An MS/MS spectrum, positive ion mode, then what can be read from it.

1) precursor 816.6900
60.045=999 <C2H6NO+>; 636.629=440 <C41H82NO3+>; 282.278=405 <C18H36NO+>; 59.050=354 <C3H7O+>; 264.269=339 <C18H34N+>; 300.289=188 <C18H38NO2+>; 637.631=185; 318.300=169 <C18H40NO3+>; 71.086=158 <C5H11+>; 57.034=104 <C3H5O+>; 97.101=103 <C7H13+>; 654.643=99 <C41H84NO4+>; 117.091=93 <C6H13O2+>; 67.055=82 <C5H7+>; 109.101=70 <C8H13+>; 81.070=69 <C6H9+>; 95.086=64 <C7H11+>; 93.070=62 <C7H9+>; 85.101=59 <C6H13+>; 811.372=56; 655.642=55 <C45H83O2+>; 111.116=55 <C8H15+>; 89.059=53; 354.376=52; 83.085=52 <C6H11+>; 101.060=50 <C5H9O2+>; 282.249=49; 278.246=47
Interpretation: Probably HexCer 41:0;O3, C47H93NO9, as [M+H]+. RT 6.3 min.

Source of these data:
Source: Homo sapiens
Acquired on: Q Exactive
Study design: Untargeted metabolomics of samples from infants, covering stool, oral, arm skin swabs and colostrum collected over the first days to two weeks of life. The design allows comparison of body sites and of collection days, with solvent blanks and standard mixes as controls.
Time: day 1
Method: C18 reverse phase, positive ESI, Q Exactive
Extract: ethanol-water (9:1)
Material: feces
MassIVE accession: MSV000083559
